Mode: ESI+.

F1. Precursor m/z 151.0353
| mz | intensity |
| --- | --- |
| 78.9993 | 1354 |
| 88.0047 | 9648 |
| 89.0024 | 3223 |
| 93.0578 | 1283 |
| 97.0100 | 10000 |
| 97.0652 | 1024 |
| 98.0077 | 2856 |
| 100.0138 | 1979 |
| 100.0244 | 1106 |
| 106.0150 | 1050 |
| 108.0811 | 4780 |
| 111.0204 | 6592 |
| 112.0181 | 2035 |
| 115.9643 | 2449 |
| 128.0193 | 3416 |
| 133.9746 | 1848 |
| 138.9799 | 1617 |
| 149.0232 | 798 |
Losses from the precursor: CH3NO to 106.0150. Elutes at 15.7 min.

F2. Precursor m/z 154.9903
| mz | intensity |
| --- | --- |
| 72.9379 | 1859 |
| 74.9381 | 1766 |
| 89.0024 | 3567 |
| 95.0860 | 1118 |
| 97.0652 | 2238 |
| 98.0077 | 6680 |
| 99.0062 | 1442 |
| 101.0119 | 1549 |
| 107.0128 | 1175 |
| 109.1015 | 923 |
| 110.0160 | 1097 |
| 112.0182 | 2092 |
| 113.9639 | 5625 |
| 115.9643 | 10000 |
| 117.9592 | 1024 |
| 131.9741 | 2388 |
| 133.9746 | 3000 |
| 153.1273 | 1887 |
Likely inorganic or metal-containing ion. A better scan would help confirm this. (p = 0.78). Elutes at 15.7 min.

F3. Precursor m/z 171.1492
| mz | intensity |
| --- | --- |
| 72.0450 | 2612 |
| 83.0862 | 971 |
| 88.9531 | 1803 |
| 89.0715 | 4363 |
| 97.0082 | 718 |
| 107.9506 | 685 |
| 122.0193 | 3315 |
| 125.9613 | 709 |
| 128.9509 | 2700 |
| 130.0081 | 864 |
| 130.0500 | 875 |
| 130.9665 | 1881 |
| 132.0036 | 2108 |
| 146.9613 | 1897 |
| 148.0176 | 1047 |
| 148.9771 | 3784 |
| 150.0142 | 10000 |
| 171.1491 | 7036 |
Tentative composition C9H19N2O+. The call may need more than this one scan. Much of the strong signal is not assigned to this ion. Elutes at 15.7 min.

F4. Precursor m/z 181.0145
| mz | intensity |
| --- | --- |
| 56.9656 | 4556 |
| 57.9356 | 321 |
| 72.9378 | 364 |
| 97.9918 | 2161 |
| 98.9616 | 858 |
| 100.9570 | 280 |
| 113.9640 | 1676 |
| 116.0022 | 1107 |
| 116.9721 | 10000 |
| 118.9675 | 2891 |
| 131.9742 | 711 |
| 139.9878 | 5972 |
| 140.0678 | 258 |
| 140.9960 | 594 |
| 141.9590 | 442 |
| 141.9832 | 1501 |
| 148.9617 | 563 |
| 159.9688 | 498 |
Likely inorganic or metal-containing ion. (p = 0.80). Elutes at 15.7 min.

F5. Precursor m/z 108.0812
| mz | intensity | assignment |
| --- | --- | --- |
| 87.0045 | 1383 |  |
| 93.0578 | 10000 | C6H7N+• |
| 94.0610 | 712 |  |
| 96.0096 | 485 |  |
| 108.0810 | 8525 | C7H10N+ precursor |
[M+H]+ of C7H9N; probably N-Methylaniline, CNc1ccccc1 or a near isomer. Likely class: Organonitrogen compounds. (p = 0.83). Elutes at 15.7 min.
Ranked candidates for C7H9N [M+H]+: N-Methylaniline, CNc1ccccc1: 0.29 | other: 0.71

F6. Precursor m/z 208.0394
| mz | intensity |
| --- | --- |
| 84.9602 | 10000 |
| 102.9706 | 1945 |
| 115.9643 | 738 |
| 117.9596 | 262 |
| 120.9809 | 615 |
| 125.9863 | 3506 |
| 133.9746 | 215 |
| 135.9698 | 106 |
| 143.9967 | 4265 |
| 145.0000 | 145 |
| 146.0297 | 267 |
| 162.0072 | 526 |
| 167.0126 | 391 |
Likely calcium adduct ion: CaC7H10N3O2+. (p = 0.80). Elutes at 15.8 min.

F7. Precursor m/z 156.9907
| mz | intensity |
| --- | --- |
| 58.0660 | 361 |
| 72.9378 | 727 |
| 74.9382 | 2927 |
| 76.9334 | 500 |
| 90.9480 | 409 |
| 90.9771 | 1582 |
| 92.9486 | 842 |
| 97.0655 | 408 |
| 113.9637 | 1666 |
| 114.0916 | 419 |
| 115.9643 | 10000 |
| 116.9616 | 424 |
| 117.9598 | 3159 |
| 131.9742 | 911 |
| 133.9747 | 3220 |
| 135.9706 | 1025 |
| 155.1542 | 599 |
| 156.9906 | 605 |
Likely inorganic or metal-containing ion. (p = 0.80). Elutes at 15.8 min.

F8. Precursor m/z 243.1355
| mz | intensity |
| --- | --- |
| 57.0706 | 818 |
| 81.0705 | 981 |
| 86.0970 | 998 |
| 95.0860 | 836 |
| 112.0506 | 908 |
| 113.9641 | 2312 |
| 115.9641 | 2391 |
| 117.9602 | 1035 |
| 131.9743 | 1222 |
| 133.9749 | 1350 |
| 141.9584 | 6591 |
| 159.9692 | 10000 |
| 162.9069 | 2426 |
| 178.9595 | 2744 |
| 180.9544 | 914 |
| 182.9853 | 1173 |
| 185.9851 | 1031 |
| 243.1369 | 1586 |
Low-mass fragments fit 95.0860 C7H11+, 86.0970 C5H12N+. Elutes at 15.8 min.

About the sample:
Organism: Streptomyces nojiriensis
Mass spectrometer: Q Exactive HF
Study design: Test upload of LC-MS data from Streptomyces nojiriensis, strain JCM3382, with three runs that appear to be replicates.
Sample metadata: strain: JCM3382
Project: Test upload 20210730 test Data set
Tags: none
